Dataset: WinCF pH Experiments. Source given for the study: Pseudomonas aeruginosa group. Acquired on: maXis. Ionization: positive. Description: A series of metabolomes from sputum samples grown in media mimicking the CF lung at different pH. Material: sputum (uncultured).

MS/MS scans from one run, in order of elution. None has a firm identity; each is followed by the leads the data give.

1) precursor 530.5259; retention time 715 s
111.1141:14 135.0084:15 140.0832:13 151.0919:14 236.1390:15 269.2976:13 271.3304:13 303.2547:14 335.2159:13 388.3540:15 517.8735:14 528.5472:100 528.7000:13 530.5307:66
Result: Ion formula probably C36H68NO+. A better scan would help confirm this. Some main peaks are unassigned, so the spectrum may be mixed.

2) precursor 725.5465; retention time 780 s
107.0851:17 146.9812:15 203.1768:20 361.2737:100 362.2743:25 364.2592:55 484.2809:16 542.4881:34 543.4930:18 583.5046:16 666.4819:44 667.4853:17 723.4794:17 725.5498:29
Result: Ion formula probably C40H79NaO7P+. Another ion of the same compound would help confirm this. Estimated probability 0.78.
Peaks: 725.5498 C40H79NaO7P+ precursor | 361.2737 C23H37O3+ | 146.9812 C2H5NaO4P+ | 107.0851 C8H11+

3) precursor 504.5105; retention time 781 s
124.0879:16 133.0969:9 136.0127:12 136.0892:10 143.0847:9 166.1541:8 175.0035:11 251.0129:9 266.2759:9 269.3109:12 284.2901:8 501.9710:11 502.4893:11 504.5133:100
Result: Ion formula probably C32H67NNaO+. Another ion of the same compound would help confirm this.
